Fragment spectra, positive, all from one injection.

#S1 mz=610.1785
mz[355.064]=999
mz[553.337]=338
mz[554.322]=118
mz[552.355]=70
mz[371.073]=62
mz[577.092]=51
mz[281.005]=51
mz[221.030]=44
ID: Likely siloxane background ion. A better scan would help confirm this. Confidence 0.92. Eluted at 47.3 min.

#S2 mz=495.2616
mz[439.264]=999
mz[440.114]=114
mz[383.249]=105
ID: Composition C30H40O4P+; not identified further. A better scan would help confirm this. Some main peaks are unassigned, so the spectrum may be mixed. Eluted at 47.3 min.

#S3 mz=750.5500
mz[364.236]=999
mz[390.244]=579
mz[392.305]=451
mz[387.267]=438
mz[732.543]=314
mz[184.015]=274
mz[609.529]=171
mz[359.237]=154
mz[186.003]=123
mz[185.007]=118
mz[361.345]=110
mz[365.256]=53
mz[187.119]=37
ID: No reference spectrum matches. Ranked ion formulas (unconfirmed): C43H76NO9+ (94% of fragment height). The first would be C43H75NO9 as [M+H]+. Assuming C43H76NO9+: fragment formulas: 732.543 C43H74NO8+, 387.267 C28H35O+, 364.236 C17H34NO7+, 361.345 C25H45O+, 359.237 C26H31O+, 186.003 C6H4NO6+, 185.007 C7H5O6+. Neutral losses: H2O to 732.543. Eluted at 47.4 min.

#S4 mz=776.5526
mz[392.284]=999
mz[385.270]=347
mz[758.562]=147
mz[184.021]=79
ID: Ion formula probably C45H79NO7P+. A better scan would help confirm this. Confidence 0.69. Eluted at 47.5 min.

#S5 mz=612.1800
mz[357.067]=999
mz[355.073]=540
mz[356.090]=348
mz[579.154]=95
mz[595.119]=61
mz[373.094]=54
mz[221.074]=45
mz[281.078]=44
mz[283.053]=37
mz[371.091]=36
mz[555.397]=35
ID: Likely siloxane background ion. A better scan would help confirm this. Confidence 0.93. Eluted at 47.5 min.

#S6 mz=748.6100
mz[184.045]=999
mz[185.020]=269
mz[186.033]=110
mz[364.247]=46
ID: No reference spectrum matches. Ranked ion formulas (unconfirmed): C42H87NO7P+ (96% of fragment height). Eluted at 47.5 min.

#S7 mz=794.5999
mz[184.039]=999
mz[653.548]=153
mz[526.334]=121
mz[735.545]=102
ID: Ion formula probably C46H85NO7P+. A better scan would help confirm this. Confidence 0.78. Eluted at 47.7 min.
Peaks:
184.039 C11H6NO2+

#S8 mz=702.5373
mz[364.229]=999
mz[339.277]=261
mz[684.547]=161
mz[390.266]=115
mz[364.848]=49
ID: Ion formula probably C39H77NO7P+. A better scan would help confirm this. Eluted at 47.9 min.

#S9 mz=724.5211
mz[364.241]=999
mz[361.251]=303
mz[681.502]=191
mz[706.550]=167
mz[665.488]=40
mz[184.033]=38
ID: Ion formula probably C41H75NO7P+. A better scan would help confirm this. Confidence 0.73. Eluted at 48.0 min.

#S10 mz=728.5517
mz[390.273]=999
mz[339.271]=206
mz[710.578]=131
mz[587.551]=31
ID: Ion formula probably C41H79NO7P+. A better scan would help confirm this. Confidence 0.76. Eluted at 48.0 min.
Peaks:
390.273 C20H41NO4P+

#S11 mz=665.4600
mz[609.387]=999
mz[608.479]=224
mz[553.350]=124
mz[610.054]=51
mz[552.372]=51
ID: Ion formula probably C42H64O4P+. The selected precursor is its M+2 isotope peak. Eluted at 48.1 min.

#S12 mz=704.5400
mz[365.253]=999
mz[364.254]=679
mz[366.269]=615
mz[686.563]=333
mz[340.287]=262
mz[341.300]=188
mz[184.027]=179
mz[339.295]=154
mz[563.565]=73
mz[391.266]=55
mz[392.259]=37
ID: Ion formula probably C42H74NO7+. A better scan would help confirm this. Some main peaks are unassigned, so the spectrum may be mixed. Eluted at 48.2 min.

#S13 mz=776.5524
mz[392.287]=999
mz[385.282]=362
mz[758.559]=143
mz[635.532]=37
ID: Ion formula probably C45H79NO7P+. A better scan would help confirm this. Confidence 0.76. Eluted at 48.5 min.
Peaks:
385.282 C22H42O3P+
392.287 C20H43NO4P+

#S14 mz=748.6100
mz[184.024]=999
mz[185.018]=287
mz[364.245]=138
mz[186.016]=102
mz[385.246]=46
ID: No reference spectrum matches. Ranked ion formulas (unconfirmed): C42H87NO7P+ (94% of fragment height). Eluted at 48.6 min.

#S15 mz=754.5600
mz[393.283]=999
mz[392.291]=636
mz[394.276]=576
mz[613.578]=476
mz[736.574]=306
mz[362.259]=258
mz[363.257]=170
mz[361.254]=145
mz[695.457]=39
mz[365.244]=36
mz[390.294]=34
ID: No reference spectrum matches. Ranked ion formulas (unconfirmed): C46H76NO7+ (83% of fragment height). Eluted at 48.8 min.

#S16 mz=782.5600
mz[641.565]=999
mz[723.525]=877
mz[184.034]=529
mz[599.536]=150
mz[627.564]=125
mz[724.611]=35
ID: Ion formula probably C44H81NO8P+. A better scan would help confirm this. Confidence 0.58. Eluted at 48.9 min.
Peaks:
184.034 C4H11NO5P+
723.525 C42H76O7P+ loss of C2H5NO

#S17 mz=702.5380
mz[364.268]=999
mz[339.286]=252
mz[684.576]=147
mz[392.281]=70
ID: Ion formula probably C39H77NO7P+. A better scan would help confirm this. Eluted at 49.0 min.

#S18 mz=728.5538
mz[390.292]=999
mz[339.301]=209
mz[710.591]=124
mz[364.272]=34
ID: A weak lead: PE O-36:3, C41H78NO7P, [M+H]+. A better scan would help confirm this. Confidence 0.60. Eluted at 49.0 min.
Peaks:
339.301 C25H39+

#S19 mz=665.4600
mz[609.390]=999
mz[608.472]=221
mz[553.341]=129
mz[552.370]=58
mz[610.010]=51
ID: Ion formula probably C42H64O4P+. The selected precursor is its M+2 isotope peak. Eluted at 49.2 min.

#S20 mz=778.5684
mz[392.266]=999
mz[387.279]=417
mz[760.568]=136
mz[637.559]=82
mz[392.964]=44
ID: Composition C45H81NO7P+; not identified further. Likely class: Glycerophospholipids. A better scan would help confirm this. Confidence 0.98. Eluted at 49.4 min.
Peaks:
760.568 C45H79NO6P+ loss of H2O

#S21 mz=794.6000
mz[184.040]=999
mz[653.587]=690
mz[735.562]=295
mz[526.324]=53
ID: Ion formula probably C46H85NO7P+. Eluted at 49.5 min.
Peaks:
184.040 C11H6NO2+
526.324 C28H49NO6P+
653.587 C44H77O3+
735.562 C44H80O6P+ loss of C2H5NO

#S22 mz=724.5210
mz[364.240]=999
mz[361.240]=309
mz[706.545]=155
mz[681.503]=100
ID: Ion formula probably C41H75NO7P+. A better scan would help confirm this. Confidence 0.74. Eluted at 49.8 min.

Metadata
Species: Homo sapiens
Instrument: LTQ Orbitrap Velos
Preparation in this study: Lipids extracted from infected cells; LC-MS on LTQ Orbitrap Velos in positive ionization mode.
Treatment: icSARS-CoV delta ORF6 mutant infection
Time: 72 h post-infection
Material: cells
Method: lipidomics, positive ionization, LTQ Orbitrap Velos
Strain: 2B4
Dose: MOI 5
Data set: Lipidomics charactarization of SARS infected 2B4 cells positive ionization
